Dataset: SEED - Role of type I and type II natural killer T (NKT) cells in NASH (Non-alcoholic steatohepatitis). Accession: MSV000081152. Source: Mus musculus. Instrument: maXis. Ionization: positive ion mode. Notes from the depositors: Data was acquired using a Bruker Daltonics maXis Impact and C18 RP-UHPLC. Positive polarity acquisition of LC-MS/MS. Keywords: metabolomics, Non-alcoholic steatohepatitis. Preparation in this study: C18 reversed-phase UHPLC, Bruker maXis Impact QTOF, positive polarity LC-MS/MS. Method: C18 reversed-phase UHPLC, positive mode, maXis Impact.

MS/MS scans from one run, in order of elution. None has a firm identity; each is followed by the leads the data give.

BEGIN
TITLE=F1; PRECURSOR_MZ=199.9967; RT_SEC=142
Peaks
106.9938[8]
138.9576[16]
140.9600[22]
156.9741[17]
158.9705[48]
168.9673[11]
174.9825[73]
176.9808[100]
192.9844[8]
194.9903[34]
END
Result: Likely inorganic or metal-containing ion.

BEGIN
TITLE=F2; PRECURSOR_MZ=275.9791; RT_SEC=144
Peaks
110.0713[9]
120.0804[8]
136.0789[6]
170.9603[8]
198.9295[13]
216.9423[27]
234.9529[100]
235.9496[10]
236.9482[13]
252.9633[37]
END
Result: Likely inorganic or metal-containing ion.

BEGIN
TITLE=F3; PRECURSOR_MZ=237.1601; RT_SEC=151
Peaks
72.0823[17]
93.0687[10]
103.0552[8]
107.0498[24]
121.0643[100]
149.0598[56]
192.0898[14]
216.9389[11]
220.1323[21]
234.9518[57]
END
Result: Tentatively N-(4-aminobutyl)-3-(4-hydroxyphenyl)propanimidic acid, NCCCCNC(=O)CCc1ccc(O)cc1 (C13H20N2O2, [M+H]+). A better scan would help confirm this.
Possible structures for C13H20N2O2 [M+H]+ (probability): N-(4-aminobutyl)-3-(4-hydroxyphenyl)propanimidic acid, NCCCCNC(=O)CCc1ccc(O)cc1, p=69%; other, p=31%

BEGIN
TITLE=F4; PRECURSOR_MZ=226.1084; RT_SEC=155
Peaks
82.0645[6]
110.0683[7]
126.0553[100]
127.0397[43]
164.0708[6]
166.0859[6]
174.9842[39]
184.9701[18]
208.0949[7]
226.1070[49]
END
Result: Tentative composition C11H16NO4+. A better scan would help confirm this.

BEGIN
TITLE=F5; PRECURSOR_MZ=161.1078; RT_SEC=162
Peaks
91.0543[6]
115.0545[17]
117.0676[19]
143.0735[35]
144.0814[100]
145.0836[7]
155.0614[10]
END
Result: [M+H]+ of C10H12N2, probably Tryptamine, NCCc1c[nH]c2ccccc12. Likely class: Indoles and derivatives.
Possible structures for C10H12N2 [M+H]+ (probability): Tryptamine, NCCc1c[nH]c2ccccc12, p=83%; other, p=17%

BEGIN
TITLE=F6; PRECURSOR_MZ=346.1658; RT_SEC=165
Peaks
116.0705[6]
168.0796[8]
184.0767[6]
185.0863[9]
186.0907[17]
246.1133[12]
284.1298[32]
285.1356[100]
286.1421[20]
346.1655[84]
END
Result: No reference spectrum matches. No confident formula. Low-mass fragments fit 116.0705 C5H10NO2+.

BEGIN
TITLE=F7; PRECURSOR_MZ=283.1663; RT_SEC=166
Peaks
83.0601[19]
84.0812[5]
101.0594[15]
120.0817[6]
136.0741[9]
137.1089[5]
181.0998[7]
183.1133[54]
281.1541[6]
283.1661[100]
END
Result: Tentative composition C14H23N2O4+. A better scan would help confirm this.

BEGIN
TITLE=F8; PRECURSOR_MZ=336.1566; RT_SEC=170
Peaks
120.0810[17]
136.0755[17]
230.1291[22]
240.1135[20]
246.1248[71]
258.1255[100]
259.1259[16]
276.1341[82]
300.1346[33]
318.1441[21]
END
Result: Fragments: 300.1346 C16H18N3O3+, 276.1341 C14H18N3O3+, 246.1248 C13H16N3O2+. C16H22N3O5+; most likely C16H21N3O5 as [M+H]+. No structure assigned.

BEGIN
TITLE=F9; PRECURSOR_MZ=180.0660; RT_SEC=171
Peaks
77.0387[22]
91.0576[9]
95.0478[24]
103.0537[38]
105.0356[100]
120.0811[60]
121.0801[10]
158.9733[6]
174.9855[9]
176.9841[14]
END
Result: Fragment formulas: 103.0537 C8H7+, 77.0387 C6H5+. [M+H]+ of C9H9NO3, probably Hippuric acid, O=C(O)CNC(=O)c1ccccc1.

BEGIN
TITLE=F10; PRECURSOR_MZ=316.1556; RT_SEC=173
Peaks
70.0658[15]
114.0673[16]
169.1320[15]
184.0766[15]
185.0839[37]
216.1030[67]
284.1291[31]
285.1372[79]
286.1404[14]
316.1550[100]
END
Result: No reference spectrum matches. No confident formula. Precursor loses CH4O to 284.1291. Low-mass fragments fit 70.0658 C4H8N+. Possible markers: 70.0658 (proline immonium).

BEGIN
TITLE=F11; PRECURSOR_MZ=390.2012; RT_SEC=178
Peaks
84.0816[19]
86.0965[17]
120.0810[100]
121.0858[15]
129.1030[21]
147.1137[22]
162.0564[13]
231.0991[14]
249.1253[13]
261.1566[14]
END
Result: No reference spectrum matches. No confident formula. Low-mass fragments fit 129.1030 C6H13N2O+, 120.0810 C8H10N+, 86.0965 C5H12N+, 84.0816 C5H10N+. Possible markers: 120.0810 (phenylalanine immonium), 86.0965 (leucine or isoleucine immonium), 84.0816 (lysine or pipecolate immonium).

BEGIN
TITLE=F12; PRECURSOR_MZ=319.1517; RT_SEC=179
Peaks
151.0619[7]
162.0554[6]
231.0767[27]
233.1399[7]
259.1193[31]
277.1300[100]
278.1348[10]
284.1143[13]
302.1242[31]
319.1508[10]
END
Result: Tentative composition C14H19N6O3+. A better scan would help confirm this.

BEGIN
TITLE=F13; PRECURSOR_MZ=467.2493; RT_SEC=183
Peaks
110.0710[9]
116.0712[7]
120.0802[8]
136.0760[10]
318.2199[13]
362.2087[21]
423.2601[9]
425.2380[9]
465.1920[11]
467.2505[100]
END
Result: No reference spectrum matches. No confident formula. Precursor loses C2H2O to 425.2380, CO2 to 423.2601. Low-mass fragments fit 116.0712 C5H10NO2+, 110.0710 C5H8N3+. Possible markers: 110.0710 (histidine immonium).

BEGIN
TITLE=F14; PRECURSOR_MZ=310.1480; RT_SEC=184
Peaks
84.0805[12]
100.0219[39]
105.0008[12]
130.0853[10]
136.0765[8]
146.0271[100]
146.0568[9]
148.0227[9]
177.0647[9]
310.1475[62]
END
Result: Tentative composition C16H24NO3S+. A better scan would help confirm this.
Possible structures for C16H23NO3S [M+H]+ (probability): CCC(C)(C)c1ccc(OCC2NC(C(=O)O)CS2)cc1, p=21%; Cc1ccc(C(C)(C)C)c(OCC2NC(C(=O)O)CS2)c1, p=4%; other, p=75%

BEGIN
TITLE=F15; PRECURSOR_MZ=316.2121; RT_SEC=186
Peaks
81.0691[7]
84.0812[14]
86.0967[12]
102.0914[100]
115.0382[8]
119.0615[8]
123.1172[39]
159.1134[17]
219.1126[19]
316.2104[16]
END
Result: C16H30NO5+; most likely C16H29NO5 as [M+H]+. No structure assigned. A better scan would help confirm this.
Possible structures for C16H29NO5 [M+H]+ (probability): COC(=O)CCC(=O)OCCN1C(C)(C)CC(O)CC1(C)C, p=9%; CC1(C)CC(OC(=O)CCCC(=O)O)CC(C)(C)N1CCO (in silico), p=3%; other, p=88%

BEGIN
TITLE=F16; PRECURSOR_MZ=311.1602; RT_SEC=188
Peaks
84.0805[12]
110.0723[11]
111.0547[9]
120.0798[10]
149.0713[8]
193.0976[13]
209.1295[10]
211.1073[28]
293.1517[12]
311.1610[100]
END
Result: C15H23N2O5+; most likely C15H22N2O5 as [M+H]+. No structure assigned. A better scan would help confirm this.

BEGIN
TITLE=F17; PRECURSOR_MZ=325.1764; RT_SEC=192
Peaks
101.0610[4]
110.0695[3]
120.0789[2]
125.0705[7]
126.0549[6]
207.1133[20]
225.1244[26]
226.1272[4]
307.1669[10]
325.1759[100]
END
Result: Tentative composition C16H25N2O5+. A better scan would help confirm this.

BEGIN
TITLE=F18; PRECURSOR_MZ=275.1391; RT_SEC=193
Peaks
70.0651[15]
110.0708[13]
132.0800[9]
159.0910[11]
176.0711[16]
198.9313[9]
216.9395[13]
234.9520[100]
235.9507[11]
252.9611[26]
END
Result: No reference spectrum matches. No confident formula. Low-mass fragments fit 110.0708 C5H8N3+, 70.0651 C4H8N+.

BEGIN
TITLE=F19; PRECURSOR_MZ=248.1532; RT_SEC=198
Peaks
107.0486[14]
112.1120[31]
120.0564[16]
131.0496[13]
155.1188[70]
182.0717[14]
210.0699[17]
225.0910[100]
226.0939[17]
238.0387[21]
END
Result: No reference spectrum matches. No confident formula. Low-mass fragments fit 155.1188 C8H15N2O+, 112.1120 C7H14N+.

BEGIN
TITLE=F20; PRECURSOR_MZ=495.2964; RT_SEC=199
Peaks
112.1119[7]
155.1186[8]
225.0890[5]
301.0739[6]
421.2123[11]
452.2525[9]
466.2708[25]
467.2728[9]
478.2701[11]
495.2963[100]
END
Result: Fragments: 466.2708 C27H36N3O4+, 421.2123 C25H29N2O4+. C28H39N4O4+; most likely C28H38N4O4 as [M+H]+. No structure assigned. Likely class: Macrolactams.
Possible structures for C28H38N4O4 [M+H]+ (probability): O=C1CC2NCCCNCCCCN(CCCN1)C(=O)CCc1ccc(O)c(c1)Oc1ccc2cc1 (in silico), p=17%; other, p=83%

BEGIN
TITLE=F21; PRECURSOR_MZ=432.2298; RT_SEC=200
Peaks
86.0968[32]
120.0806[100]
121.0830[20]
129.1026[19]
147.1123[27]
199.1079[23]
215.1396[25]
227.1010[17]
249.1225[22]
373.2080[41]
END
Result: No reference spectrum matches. No confident formula. Low-mass fragments fit 147.1123 C6H15N2O2+, 129.1026 C6H13N2O+, 120.0806 C8H10N+, 86.0968 C5H12N+. Possible markers: 120.0806 (phenylalanine immonium), 86.0968 (leucine or isoleucine immonium).

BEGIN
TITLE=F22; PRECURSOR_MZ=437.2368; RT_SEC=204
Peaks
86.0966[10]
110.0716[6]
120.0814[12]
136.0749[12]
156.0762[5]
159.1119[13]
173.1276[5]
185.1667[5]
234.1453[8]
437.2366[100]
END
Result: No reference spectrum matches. No confident formula. Low-mass fragments fit 120.0814 C8H10N+, 86.0966 C5H12N+. Possible markers: 120.0814 (phenylalanine immonium), 86.0966 (leucine or isoleucine immonium).

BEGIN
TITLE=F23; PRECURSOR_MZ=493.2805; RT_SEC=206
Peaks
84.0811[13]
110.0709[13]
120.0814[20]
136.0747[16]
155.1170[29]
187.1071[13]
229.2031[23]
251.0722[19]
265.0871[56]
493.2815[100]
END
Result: C28H37N4O4+; most likely C28H36N4O4 as [M+H]+. No structure assigned. A better scan would help confirm this.
Possible structures for C28H36N4O4 [M+H]+ (probability): O=C1C2c3cc(ccc3OC2c2ccc(O)cc2)C2CC(O)=NCCCN1CCCCNCCCN2, p=22%; O=C1CC2NCCCNCCCCN(CCCN1)C(=O)C=Cc1ccc(O)c(c1)Oc1ccc2cc1, p=12%; O=C1CC2NCCCNCCCCN(CCCN1)C(=O)C1c3c(cccc32)OC1c1ccc(O)cc1, p=12%; other, p=54%

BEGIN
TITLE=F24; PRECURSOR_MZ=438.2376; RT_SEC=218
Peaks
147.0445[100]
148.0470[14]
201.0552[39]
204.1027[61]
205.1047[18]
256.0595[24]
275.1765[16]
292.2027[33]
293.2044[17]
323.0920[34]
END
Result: Fragment formulas: 204.1027 C12H14NO2+, 147.0445 C9H7O2+. [M+H]+ of C25H31N3O4; probably Dicoumaroyl Spermidine, O=C(C=Cc1ccc(O)cc1)NCCCCNCCCNC(=O)C=Cc1ccc(O)cc1 or a near isomer.
Possible structures for C25H31N3O4 [M+H]+ (probability): Dicoumaroyl Spermidine, O=C(C=Cc1ccc(O)cc1)NCCCCNCCCNC(=O)C=Cc1ccc(O)cc1, p=40%; O=C1CC(c2ccc(O)cc2)NCCCN(C(=O)C=Cc2ccc(O)cc2)CCCCN1, p=10%; other, p=50%

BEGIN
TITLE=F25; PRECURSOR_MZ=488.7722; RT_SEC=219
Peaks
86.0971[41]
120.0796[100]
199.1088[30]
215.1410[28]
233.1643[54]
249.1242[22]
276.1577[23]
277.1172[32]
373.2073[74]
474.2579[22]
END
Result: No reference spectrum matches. No confident formula. Low-mass fragments fit 86.0971 C5H12N+. Possible markers: 86.0971 (leucine or isoleucine immonium).

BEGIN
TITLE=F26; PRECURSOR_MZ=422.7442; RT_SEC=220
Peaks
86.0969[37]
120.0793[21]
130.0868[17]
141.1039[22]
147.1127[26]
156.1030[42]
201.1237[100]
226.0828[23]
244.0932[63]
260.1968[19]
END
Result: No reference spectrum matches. No confident formula. Low-mass fragments fit 156.1030 C8H14NO2+, 147.1127 C6H15N2O2+, 130.0868 C6H12NO2+, 86.0969 C5H12N+. Possible markers: 86.0969 (leucine or isoleucine immonium).

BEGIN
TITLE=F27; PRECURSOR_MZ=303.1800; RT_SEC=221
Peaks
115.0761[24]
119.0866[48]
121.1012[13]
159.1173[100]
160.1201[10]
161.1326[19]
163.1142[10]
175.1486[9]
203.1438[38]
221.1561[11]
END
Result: Fragments: 203.1438 C14H19O+, 161.1326 C12H17+, 159.1173 C12H15+, 121.1012 C9H13+, 119.0866 C9H11+, 115.0761 C6H11O2+. C15H27O6+; most likely C15H26O6 as [M+H]+. No structure assigned.

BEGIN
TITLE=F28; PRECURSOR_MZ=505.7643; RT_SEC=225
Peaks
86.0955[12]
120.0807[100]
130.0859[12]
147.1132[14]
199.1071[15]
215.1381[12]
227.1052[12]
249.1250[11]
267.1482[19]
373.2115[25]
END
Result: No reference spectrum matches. No confident formula. Low-mass fragments fit 147.1132 C6H15N2O2+, 120.0807 C8H10N+. Possible markers: 120.0807 (phenylalanine immonium).

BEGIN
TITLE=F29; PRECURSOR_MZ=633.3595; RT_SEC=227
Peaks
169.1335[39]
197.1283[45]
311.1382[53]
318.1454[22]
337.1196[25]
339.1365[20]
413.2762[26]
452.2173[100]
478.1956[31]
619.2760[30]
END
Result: C31H49N6O8+; most likely C31H48N6O8 as [M+H]+. No structure assigned. A better scan would help confirm this.
Possible structures for C31H48N6O8 [M+H]+ (probability): CC(C)C(NC(=O)C(NC(=O)C(NC(=O)C1CCCN1C(=O)C(Cc1ccc(O)cc1)NC(=O)CN)C(C)C)C(C)C)C(=O)O (in silico), p=16%; other, p=84%

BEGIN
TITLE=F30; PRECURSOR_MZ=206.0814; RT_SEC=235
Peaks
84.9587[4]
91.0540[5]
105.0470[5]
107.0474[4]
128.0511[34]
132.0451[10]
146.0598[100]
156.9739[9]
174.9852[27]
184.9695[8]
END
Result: C11H12NO3+; most likely C11H11NO3 as [M+H]+. No structure assigned. A better scan would help confirm this.

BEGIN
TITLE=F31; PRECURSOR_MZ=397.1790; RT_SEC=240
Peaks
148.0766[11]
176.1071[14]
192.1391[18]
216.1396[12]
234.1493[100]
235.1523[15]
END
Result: Assigned ions: 234.1493 C14H20NO2+, 192.1391 C12H18NO+, 176.1071 C11H14NO+. Tentative composition C19H29N2O5S+. Likely class: Carboxylic acids and derivatives.

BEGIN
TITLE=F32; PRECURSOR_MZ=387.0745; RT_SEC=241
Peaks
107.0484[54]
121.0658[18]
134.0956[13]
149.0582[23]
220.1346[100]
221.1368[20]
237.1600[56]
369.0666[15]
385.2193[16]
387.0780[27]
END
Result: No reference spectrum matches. No confident formula. Low-mass fragments fit 121.0658 C8H9O+.

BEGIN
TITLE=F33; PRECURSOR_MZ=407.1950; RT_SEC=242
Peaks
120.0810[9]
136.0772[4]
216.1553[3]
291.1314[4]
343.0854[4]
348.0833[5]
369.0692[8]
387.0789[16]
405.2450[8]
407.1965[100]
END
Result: Ion formula C22H28N2NaO4+; adduct and structure open. This ion alone may not settle the call.

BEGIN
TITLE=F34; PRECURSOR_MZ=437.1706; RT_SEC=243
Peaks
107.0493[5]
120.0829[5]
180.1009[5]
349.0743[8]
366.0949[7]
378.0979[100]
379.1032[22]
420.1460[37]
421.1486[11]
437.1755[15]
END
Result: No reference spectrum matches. No confident formula. Precursor loses C3H9N to 378.0979.
